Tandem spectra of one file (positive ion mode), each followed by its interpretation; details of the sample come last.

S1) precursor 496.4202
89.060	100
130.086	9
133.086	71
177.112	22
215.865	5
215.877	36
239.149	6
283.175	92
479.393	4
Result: C26H58NO7+; most likely C26H54O7 as [M+NH4]+. No structure assigned. Eluted at 11.5 min.
Possible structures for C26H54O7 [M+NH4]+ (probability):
  3,6,9,12,15,18-Hexaoxadotriacontan-1-ol, CCCCCCCCCCCCCCOCCOCCOCCOCCOCCOCCO, p=0.30
  CCCCCCCCCCCCC(C)OCCOCCOCCOCCOCCOCCO (in silico), p=0.07
  not listed, p=0.63

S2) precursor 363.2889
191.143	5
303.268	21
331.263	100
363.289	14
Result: C23H39O3+; most likely C23H38O3 as [M+H]+. No structure assigned. Eluted at 11.5 min.

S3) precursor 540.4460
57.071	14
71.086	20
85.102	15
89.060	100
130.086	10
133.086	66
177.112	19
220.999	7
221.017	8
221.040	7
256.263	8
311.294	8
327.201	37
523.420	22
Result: [M+NH4]+ of C28H58O8; a weak lead is CCCCCCCCCCCCCCOCCOCCOCCOCCOCCOCCOCCO or something close to it. Eluted at 11.5 min.
Possible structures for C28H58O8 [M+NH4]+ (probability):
  CCCCCCCCCCCCCCOCCOCCOCCOCCOCCOCCOCCO, p=0.56
  not listed, p=0.44

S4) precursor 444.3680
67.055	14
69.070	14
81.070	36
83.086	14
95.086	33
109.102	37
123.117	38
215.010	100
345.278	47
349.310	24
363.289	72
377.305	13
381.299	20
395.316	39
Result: C25H50NO5+; most likely C25H46O5 as [M+NH4]+. No structure assigned. Class: Fatty Acyls. Eluted at 11.5 min.

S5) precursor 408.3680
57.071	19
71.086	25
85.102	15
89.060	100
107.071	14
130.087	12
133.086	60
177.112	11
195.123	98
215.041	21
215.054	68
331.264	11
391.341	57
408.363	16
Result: C22H50NO5+; most likely C22H46O5 as [M+NH4]+. No structure assigned. Class: Organooxygen compounds. Eluted at 11.6 min.
Possible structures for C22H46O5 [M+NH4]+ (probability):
  2-[2-[2-(2-tetradecoxyethoxy)ethoxy]ethoxy]ethanol, CCCCCCCCCCCCCCOCCOCCOCCOCCO, p=0.38
  2-[2-[2-(2-tetradecan-6-yloxyethoxy)ethoxy]ethoxy]ethanol, CCCCCCCCC(CCCCC)OCCOCCOCCOCCO, p=0.03
  not listed, p=0.59

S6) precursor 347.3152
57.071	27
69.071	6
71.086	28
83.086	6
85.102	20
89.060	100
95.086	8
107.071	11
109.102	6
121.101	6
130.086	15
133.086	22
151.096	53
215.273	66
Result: Fragment formulas: 151.096 C6H15O4+, 71.086 C5H11+. [M+H]+ of C20H42O4; a weak lead is 2-[2-(2-tetradecoxyethoxy)ethoxy]ethanol, CCCCCCCCCCCCCCOCCOCCOCCO or something close to it. Class: Organooxygen compounds. Eluted at 11.6 min.
Possible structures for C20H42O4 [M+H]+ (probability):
  2-[2-(2-tetradecoxyethoxy)ethoxy]ethanol, CCCCCCCCCCCCCCOCCOCCOCCO, p=0.67
  not listed, p=0.33

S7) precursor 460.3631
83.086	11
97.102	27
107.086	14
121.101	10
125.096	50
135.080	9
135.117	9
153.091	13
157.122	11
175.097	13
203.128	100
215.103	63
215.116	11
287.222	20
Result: Peaks explained: 203.128 C10H19O4+, 125.096 C8H13O+, 97.102 C7H13+. C25H50NO6+; most likely C25H46O6 as [M+NH4]+. No structure assigned. Eluted at 11.6 min.

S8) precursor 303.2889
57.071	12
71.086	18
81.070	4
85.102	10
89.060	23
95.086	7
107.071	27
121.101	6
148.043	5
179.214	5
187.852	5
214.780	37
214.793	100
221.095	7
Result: Tentative composition C18H39O3+. This spectrum alone may not be enough to confirm it. Eluted at 11.6 min.

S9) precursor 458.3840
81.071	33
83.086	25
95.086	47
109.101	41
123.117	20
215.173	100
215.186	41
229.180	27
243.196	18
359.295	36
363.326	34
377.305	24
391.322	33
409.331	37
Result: C26H52NO5+; most likely C26H48O5 as [M+NH4]+. No structure assigned. Eluted at 11.7 min.

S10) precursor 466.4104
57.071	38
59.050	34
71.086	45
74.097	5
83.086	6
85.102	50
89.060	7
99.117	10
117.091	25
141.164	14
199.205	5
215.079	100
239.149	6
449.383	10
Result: Main product ions: 85.102 C6H13+, 71.086 C5H11+, 57.071 C4H9+. C25H56NO6+; most likely C25H52O6 as [M+NH4]+. No structure assigned. Class: Organooxygen compounds. Eluted at 11.7 min.
Possible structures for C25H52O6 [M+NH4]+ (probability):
  CCCCCCCCCCOC(C)COC(C)COC(C)COC(C)COC(C)CO, p=0.17
  CCCCCCCCCCOCC(C)OCC(C)OCC(C)OCC(C)OCC(C)O (in silico), p=0.16
  not listed, p=0.67

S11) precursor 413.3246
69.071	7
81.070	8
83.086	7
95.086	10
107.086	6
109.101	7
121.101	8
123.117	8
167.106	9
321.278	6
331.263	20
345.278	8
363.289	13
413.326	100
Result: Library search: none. No formula scored well. By mass alone: 123.117 C9H15+, 121.101 C9H13+, 109.101 C8H13+, 107.086 C8H11+, 95.086 C7H11+, 83.086 C6H11+, 81.070 C6H9+, 69.071 C5H9+. Eluted at 11.7 min.

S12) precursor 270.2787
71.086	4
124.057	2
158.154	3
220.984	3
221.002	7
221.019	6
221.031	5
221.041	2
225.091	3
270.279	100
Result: Tentative composition C17H36NO+. This scan alone may not settle the call. Eluted at 11.7 min.

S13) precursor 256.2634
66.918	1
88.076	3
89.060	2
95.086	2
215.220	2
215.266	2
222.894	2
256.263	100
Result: C16H34NO+; most likely C16H33NO as [M+H]+. No structure assigned. Eluted at 11.7 min.

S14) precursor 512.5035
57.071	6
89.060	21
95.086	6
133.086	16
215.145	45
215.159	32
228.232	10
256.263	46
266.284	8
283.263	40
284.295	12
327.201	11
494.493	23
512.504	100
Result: Assigned ions: 494.493 C32H64NO2+, 283.263 C18H35O2+, 256.263 C16H34NO+. Tentative composition C32H66NO3+. Possibly formed in the source. Eluted at 11.7 min.

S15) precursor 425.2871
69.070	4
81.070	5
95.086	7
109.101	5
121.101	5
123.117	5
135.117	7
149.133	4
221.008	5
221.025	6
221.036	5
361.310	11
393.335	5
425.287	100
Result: Tentative composition C22H42NaO6+. This ion alone may not settle the call. Eluted at 11.8 min.

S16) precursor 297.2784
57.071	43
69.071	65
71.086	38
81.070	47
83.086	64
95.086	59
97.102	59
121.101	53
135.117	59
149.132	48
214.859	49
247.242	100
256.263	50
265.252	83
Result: A weak lead: FA 18:1 methyl ester, C19H36O2, [M+H]+. Eluted at 11.8 min.

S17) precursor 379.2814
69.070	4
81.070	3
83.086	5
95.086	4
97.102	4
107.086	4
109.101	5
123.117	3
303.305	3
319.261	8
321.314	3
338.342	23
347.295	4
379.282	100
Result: C21H40NaO4+; most likely C21H40O4 as [M+Na]+. No structure assigned. This ion alone may not settle the call. Eluted at 11.8 min.

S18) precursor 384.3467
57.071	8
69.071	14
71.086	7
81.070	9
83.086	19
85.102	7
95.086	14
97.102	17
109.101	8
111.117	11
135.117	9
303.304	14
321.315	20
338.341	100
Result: Fragments: 303.304 C22H39+, 97.102 C7H13+, 95.086 C7H11+, 83.086 C6H11+. Ion formula C23H46NO3+; adduct and structure open. Eluted at 11.8 min.

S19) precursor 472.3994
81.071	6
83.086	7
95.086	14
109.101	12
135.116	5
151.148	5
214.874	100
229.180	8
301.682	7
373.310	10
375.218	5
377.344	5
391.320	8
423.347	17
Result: Fragments: 423.347 C26H47O4+, 95.086 C7H11+. Tentative composition C27H54NO5+. Eluted at 11.9 min.

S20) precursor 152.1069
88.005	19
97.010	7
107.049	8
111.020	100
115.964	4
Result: Tentative composition C9H14NO+. Some main peaks are unassigned, so the spectrum may be mixed. Eluted at 11.9 min.

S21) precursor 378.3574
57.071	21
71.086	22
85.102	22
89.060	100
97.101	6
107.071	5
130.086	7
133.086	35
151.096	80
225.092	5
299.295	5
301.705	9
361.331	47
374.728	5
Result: [M+NH4]+ of C21H44O4; a weak lead is 2-[2-(2-pentadecoxyethoxy)ethoxy]ethanol, CCCCCCCCCCCCCCCOCCOCCOCCO or something close to it. Class: Organooxygen compounds. Eluted at 12.0 min.
Possible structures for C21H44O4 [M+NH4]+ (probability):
  2-[2-(2-pentadecoxyethoxy)ethoxy]ethanol, CCCCCCCCCCCCCCCOCCOCCOCCO, p=0.63
  not listed, p=0.37

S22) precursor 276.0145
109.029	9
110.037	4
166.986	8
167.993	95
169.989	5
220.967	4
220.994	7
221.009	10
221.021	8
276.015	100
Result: Tentative composition C13H10NO2S2+. Class: Benzothiazoles. Eluted at 12.0 min.
Possible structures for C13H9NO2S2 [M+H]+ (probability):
  2-(1,3-benzothiazol-2-ylsulfanyl)benzene-1,4-diol, Oc1ccc(O)c(Sc2nc3ccccc3s2)c1, p=0.25
  not listed, p=0.75

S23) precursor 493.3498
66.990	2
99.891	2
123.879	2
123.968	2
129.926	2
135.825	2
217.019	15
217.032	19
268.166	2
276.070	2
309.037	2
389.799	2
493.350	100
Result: Ion formula C27H50NaO6+; adduct and structure open. This ion alone may not settle the call. Eluted at 12.2 min.

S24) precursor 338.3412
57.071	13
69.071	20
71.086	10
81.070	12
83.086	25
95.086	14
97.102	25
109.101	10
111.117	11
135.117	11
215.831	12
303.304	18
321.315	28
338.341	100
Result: Ion formula C22H44NO+; adduct and structure open. Eluted at 12.2 min.

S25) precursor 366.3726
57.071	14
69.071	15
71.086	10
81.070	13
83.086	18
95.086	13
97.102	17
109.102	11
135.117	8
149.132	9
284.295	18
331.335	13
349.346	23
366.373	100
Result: Main product ions: 349.346 C24H45O+, 284.295 C18H38NO+, 97.102 C7H13+, 83.086 C6H11+, 69.071 C5H9+, 57.071 C4H9+. A weak lead: FA 24:1 amide, C24H47NO, [M+H]+. Eluted at 12.2 min.

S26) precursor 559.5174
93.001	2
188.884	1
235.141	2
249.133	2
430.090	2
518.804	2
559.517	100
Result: Ion formula C34H68N2NaO2+; adduct and structure open. This ion alone may not settle the call. Eluted at 12.3 min.

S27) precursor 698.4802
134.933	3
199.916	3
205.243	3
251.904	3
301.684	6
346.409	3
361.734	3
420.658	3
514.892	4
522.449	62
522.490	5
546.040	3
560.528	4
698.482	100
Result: C36H69NNaO10+; most likely C36H69NO10 as [M+Na]+. No structure assigned. This ion alone may not settle the call. Eluted at 12.4 min.

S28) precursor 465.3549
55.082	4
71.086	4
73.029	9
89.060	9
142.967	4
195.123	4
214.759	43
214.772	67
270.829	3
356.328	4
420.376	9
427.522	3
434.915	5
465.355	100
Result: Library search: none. No formula scored well. By mass alone: 89.060 C4H9O2+, 73.029 C3H5O2+, 71.086 C5H11+. Eluted at 12.5 min.

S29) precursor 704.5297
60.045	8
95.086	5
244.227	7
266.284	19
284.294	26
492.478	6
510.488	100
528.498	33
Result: [M+H]+ of C38H73NO10; a weak lead is Alpha-Galactouronosylceramide II, CCCCCCCCCCCCCCCC(O)C(COC1OC(C(=O)O)C(O)C(O)C1O)NC(=O)C(O)CCCCCCCCCCCC or something close to it. Class: Sphingolipids. Eluted at 12.5 min.
Possible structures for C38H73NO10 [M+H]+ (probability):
  Alpha-Galactouronosylceramide II, CCCCCCCCCCCCCCCC(O)C(COC1OC(C(=O)O)C(O)C(O)C1O)NC(=O)C(O)CCCCCCCCCCCC, p=0.69
  not listed, p=0.31

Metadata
Species named by the depositors: Synechococcus and Environmental
Acquired on: Q-Exactive HF
Preparation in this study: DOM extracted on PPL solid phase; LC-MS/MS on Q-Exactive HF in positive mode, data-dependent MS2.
Method: Q-Exactive HF, positive mode, MS2
Project: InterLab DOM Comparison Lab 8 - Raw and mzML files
Keywords: InterLab DOM Samples
MassIVE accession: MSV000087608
